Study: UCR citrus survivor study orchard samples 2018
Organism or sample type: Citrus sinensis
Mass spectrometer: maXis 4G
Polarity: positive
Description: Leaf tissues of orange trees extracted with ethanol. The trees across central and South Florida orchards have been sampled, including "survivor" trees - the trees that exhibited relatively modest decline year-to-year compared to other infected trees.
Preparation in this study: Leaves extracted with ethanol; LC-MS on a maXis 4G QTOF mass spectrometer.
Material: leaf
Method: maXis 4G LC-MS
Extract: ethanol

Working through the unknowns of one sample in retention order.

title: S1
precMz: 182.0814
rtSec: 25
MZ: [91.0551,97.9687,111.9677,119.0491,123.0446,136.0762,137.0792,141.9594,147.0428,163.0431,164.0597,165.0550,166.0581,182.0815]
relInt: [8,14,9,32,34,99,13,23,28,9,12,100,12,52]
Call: Neutral losses: NH3 to 165.0550, CH2O2 to 136.0762. Fragments with one fitting formula: 136.0762 C8H10NO+. Commonly read as 136.0762 (tyrosine immonium), though other structures fit.

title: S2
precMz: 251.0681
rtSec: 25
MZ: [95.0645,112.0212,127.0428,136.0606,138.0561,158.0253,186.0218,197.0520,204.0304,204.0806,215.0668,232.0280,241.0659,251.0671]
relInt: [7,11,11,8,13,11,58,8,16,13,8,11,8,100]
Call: No confident match or formula.

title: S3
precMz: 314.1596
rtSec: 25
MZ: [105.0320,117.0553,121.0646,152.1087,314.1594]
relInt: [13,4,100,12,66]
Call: Ion formula C15H24NO6+; adduct and structure open. This scan alone may not settle the call.
Assigned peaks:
- 314.1594 C15H24NO6+ (precursor)
- 121.0646 C8H9O+
- 117.0553 C5H9O3+

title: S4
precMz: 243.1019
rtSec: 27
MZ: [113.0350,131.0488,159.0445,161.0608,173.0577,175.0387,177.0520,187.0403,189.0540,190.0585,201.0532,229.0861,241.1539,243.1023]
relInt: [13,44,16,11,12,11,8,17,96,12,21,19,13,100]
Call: Likely formula C15H14O3 ([M+H]+, ion C15H15O3+). Class: Coumarins and derivatives. This scan alone may not settle the call.
Assigned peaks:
- 243.1023 C15H15O3+ (precursor)
- 229.0861 C14H13O3+ (loss of CH2)
- 189.0540 C11H9O3+ (loss of C4H6)
- 175.0387 C10H7O3+ (loss of C5H8)
- 159.0445 C10H7O2+ (loss of C5H8O)
- 131.0488 C9H7O+

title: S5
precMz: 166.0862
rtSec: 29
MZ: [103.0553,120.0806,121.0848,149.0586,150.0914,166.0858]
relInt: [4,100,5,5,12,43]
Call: Likely formula C9H11NO2 ([M+H]+, ion C9H12NO2+). This scan alone may not settle the call.
Assigned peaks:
- 166.0858 C9H12NO2+ (precursor)
- 149.0586 C9H9O2+ (loss of NH3)
- 120.0806 C8H10N+ (loss of CH2O2)
Chance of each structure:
- 9% Cinnamic acid, O=C(O)C=Cc1ccccc1 as [M+NH4]+
- 6% Phenylalanine, NC(Cc1ccccc1)C(=O)O as [M+H]+
- 85% other

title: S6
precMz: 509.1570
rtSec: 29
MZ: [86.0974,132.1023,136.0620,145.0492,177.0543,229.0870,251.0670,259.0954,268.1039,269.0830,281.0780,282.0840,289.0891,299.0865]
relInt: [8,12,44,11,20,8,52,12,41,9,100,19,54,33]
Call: Fragments with one fitting formula: 136.0620 C5H6N5+, 132.1023 C6H14NO2+. Commonly read as 136.0620 (protonated adenine), though other structures fit.

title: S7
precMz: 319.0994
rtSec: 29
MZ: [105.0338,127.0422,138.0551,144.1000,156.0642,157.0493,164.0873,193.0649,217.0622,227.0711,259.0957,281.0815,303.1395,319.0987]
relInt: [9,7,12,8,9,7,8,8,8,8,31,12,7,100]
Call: Fragments with one fitting formula: 157.0493 C7H9O4+, 138.0551 C7H8NO2+.

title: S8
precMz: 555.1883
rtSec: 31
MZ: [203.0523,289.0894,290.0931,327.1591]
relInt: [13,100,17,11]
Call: Best ion formula, uncertain: C20H36NaO16+.
Assigned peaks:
- 289.0894 C10H18NaO8+
- 203.0523 C6H12NaO6+
